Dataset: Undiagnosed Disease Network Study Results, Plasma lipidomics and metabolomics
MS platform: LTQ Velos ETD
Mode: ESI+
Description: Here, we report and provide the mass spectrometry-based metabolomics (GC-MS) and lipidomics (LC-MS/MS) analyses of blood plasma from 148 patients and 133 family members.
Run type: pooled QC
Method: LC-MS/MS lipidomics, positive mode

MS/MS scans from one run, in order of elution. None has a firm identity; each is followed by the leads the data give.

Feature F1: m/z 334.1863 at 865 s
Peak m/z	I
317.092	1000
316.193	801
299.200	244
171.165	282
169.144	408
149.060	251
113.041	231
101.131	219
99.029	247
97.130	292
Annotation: No annotation.

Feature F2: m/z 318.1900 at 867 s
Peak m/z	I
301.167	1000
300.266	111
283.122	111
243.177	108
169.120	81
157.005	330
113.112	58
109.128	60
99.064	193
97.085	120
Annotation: Ion formula probably C15H28NO6+. This scan alone may not settle the call.

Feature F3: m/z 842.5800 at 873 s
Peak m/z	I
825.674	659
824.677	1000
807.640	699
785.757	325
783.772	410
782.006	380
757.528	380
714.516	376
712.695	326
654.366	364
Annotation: Ion formula probably C50H76N5O6+. This ion alone may not settle the call.

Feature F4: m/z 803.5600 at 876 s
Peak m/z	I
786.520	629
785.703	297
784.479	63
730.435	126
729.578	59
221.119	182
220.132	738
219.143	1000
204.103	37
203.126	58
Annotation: Ion formula probably C48H73N4O6+. What was isolated is the M+2 isotope of that ion.

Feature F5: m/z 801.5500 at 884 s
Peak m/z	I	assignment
784.591	358
783.686	119
728.575	90
560.188	38
219.158	1000
203.129	49	C11H15N4+
Annotation: [M+NH4]+ of C48H69N3O6; a weak lead is Irganox 3114, CC(C)(C)c1cc(Cn2c(=O)n(Cc3cc(C(C)(C)C)c(O)c(C(C)(C)C)c3)c(=O)n(Cc3cc(C(C)(C)C)c(O)c(C(C)(C)C)c3)c2=O)cc(C(C)(C)C)c1O or something close to it. This scan alone may not settle the call.
Ranked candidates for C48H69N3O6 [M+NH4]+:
  Irganox 3114, CC(C)(C)c1cc(Cn2c(=O)n(Cc3cc(C(C)(C)C)c(O)c(C(C)(C)C)c3)c(=O)n(Cc3cc(C(C)(C)C)c(O)c(C(C)(C)C)c3)c2=O)cc(C(C)(C)C)c1O: 0.31
  something else: 0.69

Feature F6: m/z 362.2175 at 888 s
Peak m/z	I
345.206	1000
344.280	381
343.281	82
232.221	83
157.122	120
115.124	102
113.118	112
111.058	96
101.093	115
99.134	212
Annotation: Composition C17H32NO7+; not identified further. This scan alone may not settle the call.

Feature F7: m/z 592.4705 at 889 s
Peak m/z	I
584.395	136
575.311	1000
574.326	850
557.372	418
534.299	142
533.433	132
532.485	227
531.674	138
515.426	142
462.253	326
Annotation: Composition C32H67NO6P+; not identified further. This scan alone may not settle the call.

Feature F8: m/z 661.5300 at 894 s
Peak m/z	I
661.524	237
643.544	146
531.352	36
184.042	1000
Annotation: Ion formula probably C36H74N2O6P+. This scan alone may not settle the call.
